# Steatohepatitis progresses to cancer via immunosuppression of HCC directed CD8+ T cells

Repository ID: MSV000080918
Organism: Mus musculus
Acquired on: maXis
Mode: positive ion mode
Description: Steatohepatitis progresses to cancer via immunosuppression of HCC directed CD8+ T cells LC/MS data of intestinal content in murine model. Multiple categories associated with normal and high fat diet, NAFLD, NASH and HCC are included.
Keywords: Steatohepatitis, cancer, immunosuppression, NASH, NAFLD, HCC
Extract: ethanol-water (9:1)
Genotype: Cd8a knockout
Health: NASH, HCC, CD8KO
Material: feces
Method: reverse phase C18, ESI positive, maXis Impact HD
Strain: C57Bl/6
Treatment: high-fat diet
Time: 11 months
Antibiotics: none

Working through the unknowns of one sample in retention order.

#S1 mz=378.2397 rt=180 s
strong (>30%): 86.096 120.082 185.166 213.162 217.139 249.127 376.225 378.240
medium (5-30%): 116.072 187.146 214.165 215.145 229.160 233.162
Tentatively Val-Leu-Phe, CC(C)CC(NC(=O)C(N)C(C)C)C(=O)NC(Cc1ccccc1)C(=O)O or a related isomer (C20H31N3O4, [M+H]+). Estimated probability 0.50.
Chance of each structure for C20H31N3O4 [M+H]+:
- Leu-Val-Phe, CC(C)CC(N)C(=O)NC(C(=O)NC(Cc1ccccc1)C(=O)O)C(C)C, p=15%
- Ile-Val-Phe, CCC(C)C(N)C(=O)NC(C(=O)NC(Cc1ccccc1)C(=O)O)C(C)C, p=8%
- Val-Ile-Phe, CCC(C)C(NC(=O)C(N)C(C)C)C(=O)NC(Cc1ccccc1)C(=O)O, p=5%
- Val-Leu-Phe, CC(C)CC(NC(=O)C(N)C(C)C)C(=O)NC(Cc1ccccc1)C(=O)O, p=4%
- other, p=68%
Annotated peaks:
- 86.096: C5H12N+
- 116.072: C5H10NO2+
- 120.082: C8H10N+
- 185.166: C10H21N2O+
- 187.146: C9H19N2O2+
- 213.162: C16H21+
- 215.145: C15H19O+
- 229.160: C16H21O+
- 249.127: C18H17O+
- 378.240: C20H32N3O4+ precursor

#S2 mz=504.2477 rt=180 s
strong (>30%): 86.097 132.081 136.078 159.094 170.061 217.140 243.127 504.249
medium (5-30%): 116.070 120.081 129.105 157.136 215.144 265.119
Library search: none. No formula scored well. Small ions: 120.081 C8H10N+, 116.070 C5H10NO2+, 86.097 C5H12N+. Commonly read as 120.081 (phenylalanine immonium), 86.097 (leucine or isoleucine immonium), though other structures fit.

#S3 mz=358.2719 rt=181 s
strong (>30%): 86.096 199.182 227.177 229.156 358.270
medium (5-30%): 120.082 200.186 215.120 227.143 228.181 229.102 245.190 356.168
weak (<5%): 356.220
Likely formula C18H35N3O4 ([M+H]+, ion C18H36N3O4+). Estimated probability 0.95.
Chance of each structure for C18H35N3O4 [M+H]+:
- Leu-leu-leu, CC(C)CC(N)C(=O)NC(CC(C)C)C(=O)NC(CC(C)C)C(=O)O, p=14%
- Ile-Ile-Ile, CCC(C)C(N)C(=O)NC(C(=O)NC(C(=O)O)C(C)CC)C(C)CC, p=4%
- Ile-Leu-Leu, CCC(C)C(N)C(=O)NC(CC(C)C)C(=O)NC(CC(C)C)C(=O)O, p=3%
- Leu-Ile-Leu, CCC(C)C(NC(=O)C(N)CC(C)C)C(=O)NC(CC(C)C)C(=O)O, p=3%
- other, p=76%
Annotated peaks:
- 86.096: C5H12N+
- 120.082: C8H10N+
- 199.182: C11H23N2O+
- 245.190: C17H25O+
- 358.270: C18H36N3O4+ precursor

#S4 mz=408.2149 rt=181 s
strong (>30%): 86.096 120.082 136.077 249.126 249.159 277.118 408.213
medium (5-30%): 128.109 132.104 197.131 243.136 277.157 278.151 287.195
Tentatively Phe-Leu-Glu, CC(C)CC(NC(=O)C(N)Cc1ccccc1)C(=O)NC(CCC(=O)O)C(=O)O or a related isomer (C20H29N3O6, [M+H]+). Estimated probability 0.51.
Annotated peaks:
- 86.096: C5H12N+
- 120.082: C8H10N+
- 128.109: C7H14NO+
- 136.077: C8H10NO+
- 197.131: C15H17+
- 249.159: C14H21N2O2+
- 277.118: C14H17N2O4+
- 287.195: C14H27N2O4+
- 408.213: C20H30N3O6+ precursor

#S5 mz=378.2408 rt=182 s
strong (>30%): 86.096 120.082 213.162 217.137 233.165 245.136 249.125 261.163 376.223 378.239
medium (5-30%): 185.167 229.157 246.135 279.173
The ion is C20H32N3O4+. Estimated probability 0.93.
Annotated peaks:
- 86.096: C5H12N+
- 120.082: C8H10N+
- 229.157: C16H21O+
- 233.165: C14H21N2O+
- 378.239: C20H32N3O4+ precursor

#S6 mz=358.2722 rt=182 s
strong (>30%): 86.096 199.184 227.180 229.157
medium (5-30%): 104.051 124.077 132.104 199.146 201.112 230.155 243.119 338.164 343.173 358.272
Likely formula C18H35N3O4 ([M+H]+, ion C18H36N3O4+). This scan alone may not settle the call. Estimated probability 0.71.
Chance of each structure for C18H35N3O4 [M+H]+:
- Leu-leu-leu, CC(C)CC(N)C(=O)NC(CC(C)C)C(=O)NC(CC(C)C)C(=O)O, p=11%
- Ile-Ile-Ile, CCC(C)C(N)C(=O)NC(C(=O)NC(C(=O)O)C(C)CC)C(C)CC, p=11%
- Leu-Ile-Ile, CCC(C)C(NC(=O)C(NC(=O)C(N)CC(C)C)C(C)CC)C(=O)O, p=4%
- Ile-Ile-Leu, CCC(C)C(N)C(=O)NC(C(=O)NC(CC(C)C)C(=O)O)C(C)CC, p=4%
- Leu-Ile-Leu, CCC(C)C(NC(=O)C(N)CC(C)C)C(=O)NC(CC(C)C)C(=O)O, p=3%
- other, p=67%
Annotated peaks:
- 86.096: C5H12N+
- 104.051: C7H6N+
- 124.077: C7H10NO+
- 201.112: C10H17O4+
- 227.180: C17H23+
- 230.155: C15H20NO+
- 358.272: C18H36N3O4+ precursor

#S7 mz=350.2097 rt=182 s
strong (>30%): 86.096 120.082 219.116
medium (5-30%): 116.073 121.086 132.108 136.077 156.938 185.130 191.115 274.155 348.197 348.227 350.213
Likely formula C18H27N3O4 ([M+H]+, ion C18H28N3O4+). This scan alone may not settle the call. Estimated probability 0.73.
Chance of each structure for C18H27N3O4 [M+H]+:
- Ala-Leu-Phe, CC(C)CC(NC(=O)C(C)N)C(=O)NC(Cc1ccccc1)C(=O)O, p=10%
- Leu-Ala-Phe, CC(C)CC(N)C(=O)NC(C)C(=O)NC(Cc1ccccc1)C(=O)O, p=8%
- Ile-Ala-Phe, CCC(C)C(N)C(=O)NC(C)C(=O)NC(Cc1ccccc1)C(=O)O, p=5%
- Ala-Phe-Leu, CC(C)CC(NC(=O)C(Cc1ccccc1)NC(=O)C(C)N)C(=O)O, p=5%
- CC(C)CC(NC(=O)CCN)C(=O)NC(Cc1ccccc1)C(=O)O, p=4%
- other, p=68%
Annotated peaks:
- 86.096: C5H12N+
- 120.082: C8H10N+
- 136.077: C8H10NO+
- 185.130: C9H17N2O2+
- 219.116: C17H15+
- 274.155: C15H20N3O2+

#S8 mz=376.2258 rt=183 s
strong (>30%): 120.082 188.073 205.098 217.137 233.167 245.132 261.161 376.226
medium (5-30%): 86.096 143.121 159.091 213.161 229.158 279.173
Likely formula C20H29N3O4 ([M+H]+, ion C20H30N3O4+). This scan alone may not settle the call. Estimated probability 0.71.
Chance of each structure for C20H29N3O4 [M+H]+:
- Ile-Phe-Pro, CCC(C)C(N)C(=O)NC(Cc1ccccc1)C(=O)N1CCCC1C(=O)O, p=10%
- Leu-Phe-Pro, CC(C)CC(N)C(=O)NC(Cc1ccccc1)C(=O)N1CCCC1C(=O)O, p=10%
- Phe-Leu-Pro, CC(C)CC(NC(=O)C(N)Cc1ccccc1)C(=O)N1CCCC1C(=O)O, p=7%
- Phe-Ile-Pro, CCC(C)C(NC(=O)C(N)Cc1ccccc1)C(=O)N1CCCC1C(=O)O, p=6%
- Phe-Pro-Ile, CCC(C)C(NC(=O)C1CCCN1C(=O)C(N)Cc1ccccc1)C(=O)O, p=5%
- other, p=62%
Annotated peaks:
- 86.096: C5H12N+
- 120.082: C8H10N+
- 159.091: C10H11N2+
- 205.098: C11H13N2O2+
- 229.158: C16H21O+
- 233.167: C14H21N2O+
- 245.132: C19H17+
- 261.161: C15H21N2O2+
- 376.226: C20H30N3O4+ precursor

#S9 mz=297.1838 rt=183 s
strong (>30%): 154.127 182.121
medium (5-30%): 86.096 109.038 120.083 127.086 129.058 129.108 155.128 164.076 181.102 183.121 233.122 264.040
Tentative composition C15H25N2O4+. This scan alone may not settle the call. Much of the strong signal is not assigned to this ion.

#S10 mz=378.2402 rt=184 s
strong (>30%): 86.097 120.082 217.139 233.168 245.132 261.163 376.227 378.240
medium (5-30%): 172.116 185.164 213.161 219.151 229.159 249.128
Tentatively Val-Phe-Leu, CC(C)CC(NC(=O)C(Cc1ccccc1)NC(=O)C(N)C(C)C)C(=O)O or a related isomer (C20H31N3O4, [M+H]+). Estimated probability 0.51.
Annotated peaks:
- 86.097: C5H12N+
- 120.082: C8H10N+
- 185.164: C10H21N2O+
- 213.161: C11H21N2O2+
- 219.151: C13H19N2O+
- 229.159: C16H21O+
- 245.132: C19H17+
- 249.128: C18H17O+
- 378.240: C20H32N3O4+ precursor

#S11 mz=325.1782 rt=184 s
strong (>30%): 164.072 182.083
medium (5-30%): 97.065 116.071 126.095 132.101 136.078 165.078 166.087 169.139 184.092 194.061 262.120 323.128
Tentative composition C16H25N2O5+. This ion alone may not settle the call. Much of the strong signal is not assigned to this ion.

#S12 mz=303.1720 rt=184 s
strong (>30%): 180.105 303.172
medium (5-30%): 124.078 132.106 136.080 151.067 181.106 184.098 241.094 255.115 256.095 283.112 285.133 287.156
Tentative composition C17H23N2O3+. This scan alone may not settle the call. Much of the strong signal is not assigned to this ion.

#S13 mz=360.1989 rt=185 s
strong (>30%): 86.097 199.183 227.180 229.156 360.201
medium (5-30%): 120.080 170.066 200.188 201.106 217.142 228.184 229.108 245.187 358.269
Tentative composition C16H30N3O4S+. This scan alone may not settle the call. Estimated probability 0.67.
Chance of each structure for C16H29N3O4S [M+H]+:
- Met-Pro-Ile, CCC(C)C(NC(=O)C1CCCN1C(=O)C(N)CCSC)C(=O)O, p=17%
- CSCCC(N)C(=O)N1CCC(C(=O)NC(C(=O)O)C(C)C)CC1, p=12%
- Met-Pro-Leu, CSCCC(N)C(=O)N1CCCC1C(=O)NC(CC(C)C)C(=O)O, p=5%
- CSCCC(N)C(=O)NCC1CCC(C(=O)NC(C)C(=O)O)CC1, p=5%
- other, p=61%
Annotated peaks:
- 86.097: C5H12N+
- 120.080: C8H10N+
- 199.183: C11H23N2O+
- 201.106: C9H17N2OS+
- 217.142: C11H21O4+
- 229.156: C11H21N2O3+
- 245.187: C12H25N2O3+

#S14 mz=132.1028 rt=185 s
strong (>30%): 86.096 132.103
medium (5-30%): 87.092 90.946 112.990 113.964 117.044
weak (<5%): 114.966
Likely formula C6H13NO2 ([M+H]+, ion C6H14NO2+). Estimated probability 0.89.
Chance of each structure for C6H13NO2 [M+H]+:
- Isoleucine, CCC(C)C(N)C(=O)O, p=18%
- Leucine, CC(C)CC(N)C(=O)O, p=4%
- other, p=78%
Annotated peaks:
- 86.096: C5H12N+
- 132.103: C6H14NO2+ precursor

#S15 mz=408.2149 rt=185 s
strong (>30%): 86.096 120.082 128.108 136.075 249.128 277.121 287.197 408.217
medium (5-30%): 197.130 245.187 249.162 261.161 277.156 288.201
Likely formula C20H29N3O6 ([M+H]+, ion C20H30N3O6+). This scan alone may not settle the call. Estimated probability 0.70.
Chance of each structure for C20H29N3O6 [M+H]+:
- Phe-Glu-Ile, CCC(C)C(NC(=O)C(CCC(=O)O)NC(=O)C(N)Cc1ccccc1)C(=O)O, p=10%
- Phe-Glu-Leu, CC(C)CC(NC(=O)C(CCC(=O)O)NC(=O)C(N)Cc1ccccc1)C(=O)O, p=7%
- Glu-Phe-Leu, CC(C)CC(NC(=O)C(Cc1ccccc1)NC(=O)C(N)CCC(=O)O)C(=O)O, p=3%
- other, p=80%
Annotated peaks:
- 86.096: C5H12N+
- 120.082: C8H10N+
- 128.108: C7H14NO+
- 136.075: C8H10NO+
- 249.128: C18H17O+
- 261.161: C15H21N2O2+
- 277.121: C19H17O2+
- 277.156: C15H21N2O3+
- 287.197: C14H27N2O4+
- 408.217: C20H30N3O6+ precursor

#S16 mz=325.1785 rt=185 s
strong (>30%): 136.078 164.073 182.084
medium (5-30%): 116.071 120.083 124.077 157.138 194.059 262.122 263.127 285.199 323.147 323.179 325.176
Tentative composition C16H25N2O5+. This ion alone may not settle the call. Much of the strong signal is not assigned to this ion.

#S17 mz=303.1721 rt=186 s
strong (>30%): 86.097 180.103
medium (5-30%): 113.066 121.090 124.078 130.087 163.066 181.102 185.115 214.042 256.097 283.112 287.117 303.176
Likely formula C17H22N2O3 ([M+H]+, ion C17H23N2O3+). This scan alone may not settle the call. Estimated probability 0.77.
Annotated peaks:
- 86.097: C5H12N+
- 130.087: C6H12NO2+
- 180.103: C10H14NO2+
- 181.102: C14H13+

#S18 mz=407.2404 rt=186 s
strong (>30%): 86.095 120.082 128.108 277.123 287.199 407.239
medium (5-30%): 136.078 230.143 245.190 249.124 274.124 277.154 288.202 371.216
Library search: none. No formula scored well. Neutral losses: 2 H2O to 371.216, C6H10O5 to 245.190. Small ions: 128.108 C7H14NO+, 86.095 C5H12N+. Commonly read as 86.095 (leucine or isoleucine immonium), though other structures fit.

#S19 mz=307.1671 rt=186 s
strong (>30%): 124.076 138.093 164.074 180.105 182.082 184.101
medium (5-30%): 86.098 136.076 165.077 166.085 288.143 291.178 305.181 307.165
Likely formula C16H22N2O4 ([M+H]+, ion C16H23N2O4+). This scan alone may not settle the call. Estimated probability 0.76.
Annotated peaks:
- 86.098: C5H12N+
- 124.076: C7H10NO+
- 136.076: C8H10NO+
- 138.093: C8H12NO+
- 166.085: C9H12NO2+
- 182.082: C9H12NO3+
- 307.165: C16H23N2O4+ precursor

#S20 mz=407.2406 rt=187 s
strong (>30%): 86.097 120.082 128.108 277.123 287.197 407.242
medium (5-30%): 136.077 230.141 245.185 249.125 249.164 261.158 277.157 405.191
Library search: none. No formula scored well. Neutral losses: C6H10O5 to 245.185. Small ions: 86.097 C5H12N+. Commonly read as 86.097 (leucine or isoleucine immonium), though other structures fit.

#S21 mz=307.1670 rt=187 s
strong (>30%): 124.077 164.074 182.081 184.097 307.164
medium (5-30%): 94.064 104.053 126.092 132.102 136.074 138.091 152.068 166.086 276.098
Likely formula C16H22N2O4 ([M+H]+, ion C16H23N2O4+). This scan alone may not settle the call. Estimated probability 0.76.
Annotated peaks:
- 94.064: C6H8N+
- 124.077: C7H10NO+
- 126.092: C7H12NO+
- 132.102: C6H14NO2+
- 136.074: C8H10NO+
- 138.091: C8H12NO+
- 166.086: C9H12NO2+
- 182.081: C9H12NO3+
- 184.097: C9H14NO3+
- 307.164: C16H23N2O4+ precursor

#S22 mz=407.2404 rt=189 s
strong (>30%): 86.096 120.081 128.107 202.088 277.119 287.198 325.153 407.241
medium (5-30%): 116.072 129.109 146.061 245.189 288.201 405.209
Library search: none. No formula scored well. Neutral losses: C6H10O5 to 245.189. Small ions: 120.081 C8H10N+, 116.072 C5H10NO2+, 86.096 C5H12N+. Commonly read as 120.081 (phenylalanine immonium), 86.096 (leucine or isoleucine immonium), though other structures fit.

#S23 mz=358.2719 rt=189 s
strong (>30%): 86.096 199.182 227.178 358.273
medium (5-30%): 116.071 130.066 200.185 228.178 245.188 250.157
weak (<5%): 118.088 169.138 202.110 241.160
Likely formula C18H35N3O4 ([M+H]+, ion C18H36N3O4+). Estimated probability 0.96.
Chance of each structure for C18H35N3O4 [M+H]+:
- Leu-leu-leu, CC(C)CC(N)C(=O)NC(CC(C)C)C(=O)NC(CC(C)C)C(=O)O, p=14%
- Ile-Ile-Ile, CCC(C)C(N)C(=O)NC(C(=O)NC(C(=O)O)C(C)CC)C(C)CC, p=4%
- Ile-Leu-Leu, CCC(C)C(N)C(=O)NC(CC(C)C)C(=O)NC(CC(C)C)C(=O)O, p=3%
- Leu-Ile-Leu, CCC(C)C(NC(=O)C(N)CC(C)C)C(=O)NC(CC(C)C)C(=O)O, p=3%
- other, p=76%
Annotated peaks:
- 86.096: C5H12N+
- 116.071: C5H10NO2+
- 118.088: C5H12NO2+
- 130.066: C9H8N+
- 199.182: C11H23N2O+
- 358.273: C18H36N3O4+ precursor

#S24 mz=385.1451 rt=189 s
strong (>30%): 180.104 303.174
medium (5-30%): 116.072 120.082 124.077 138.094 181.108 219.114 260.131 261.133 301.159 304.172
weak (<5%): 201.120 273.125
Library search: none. No formula scored well. Small ions: 124.077 C7H10NO+, 116.072 C5H10NO2+.

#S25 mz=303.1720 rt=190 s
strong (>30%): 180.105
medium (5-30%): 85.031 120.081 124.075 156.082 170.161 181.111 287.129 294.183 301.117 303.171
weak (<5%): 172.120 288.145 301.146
Tentative composition C17H23N2O3+. This scan alone may not settle the call. Much of the strong signal is not assigned to this ion.

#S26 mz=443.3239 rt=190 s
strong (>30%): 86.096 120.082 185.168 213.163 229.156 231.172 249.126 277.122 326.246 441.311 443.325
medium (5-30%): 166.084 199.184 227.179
Likely formula C22H42N4O5 ([M+H]+, ion C22H43N4O5+). Estimated probability 0.94.
Annotated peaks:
- 86.096: C5H12N+
- 120.082: C8H10N+
- 213.163: C16H21+
- 227.179: C17H23+
- 229.156: C11H21N2O3+
- 443.325: C22H43N4O5+ precursor

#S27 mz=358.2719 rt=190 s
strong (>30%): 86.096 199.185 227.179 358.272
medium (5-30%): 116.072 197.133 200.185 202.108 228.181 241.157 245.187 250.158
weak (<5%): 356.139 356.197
Likely formula C18H35N3O4 ([M+H]+, ion C18H36N3O4+). Estimated probability 0.95.
Chance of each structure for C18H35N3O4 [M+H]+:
- Leu-leu-leu, CC(C)CC(N)C(=O)NC(CC(C)C)C(=O)NC(CC(C)C)C(=O)O, p=14%
- Ile-Ile-Ile, CCC(C)C(N)C(=O)NC(C(=O)NC(C(=O)O)C(C)CC)C(C)CC, p=4%
- Ile-Leu-Leu, CCC(C)C(N)C(=O)NC(CC(C)C)C(=O)NC(CC(C)C)C(=O)O, p=3%
- Leu-Ile-Leu, CCC(C)C(NC(=O)C(N)CC(C)C)C(=O)NC(CC(C)C)C(=O)O, p=3%
- other, p=76%
Annotated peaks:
- 86.096: C5H12N+
- 116.072: C5H10NO2+
- 197.133: C15H17+
- 202.108: C9H16NO4+
- 227.179: C17H23+
- 358.272: C18H36N3O4+ precursor

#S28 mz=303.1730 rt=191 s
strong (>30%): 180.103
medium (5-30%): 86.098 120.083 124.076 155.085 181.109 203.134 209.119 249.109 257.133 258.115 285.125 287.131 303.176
Likely formula C17H22N2O3 ([M+H]+, ion C17H23N2O3+). This scan alone may not settle the call. Estimated probability 0.76.
Annotated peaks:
- 124.076: C7H10NO+
- 155.085: C12H11+
- 180.103: C10H14NO2+
- 258.115: C15H16NO3+

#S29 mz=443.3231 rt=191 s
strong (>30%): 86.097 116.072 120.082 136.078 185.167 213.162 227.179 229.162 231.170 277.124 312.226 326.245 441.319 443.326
Likely formula C22H42N4O5 ([M+H]+, ion C22H43N4O5+). This scan alone may not settle the call. Estimated probability 0.80.
Annotated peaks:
- 86.097: C5H12N+
- 116.072: C5H10NO2+
- 120.082: C8H10N+
- 185.167: C10H21N2O+
- 213.162: C16H21+
- 227.179: C17H23+
- 231.170: C11H23N2O3+
- 312.226: C16H30N3O3+
- 326.245: C17H32N3O3+
- 443.326: C22H43N4O5+ precursor
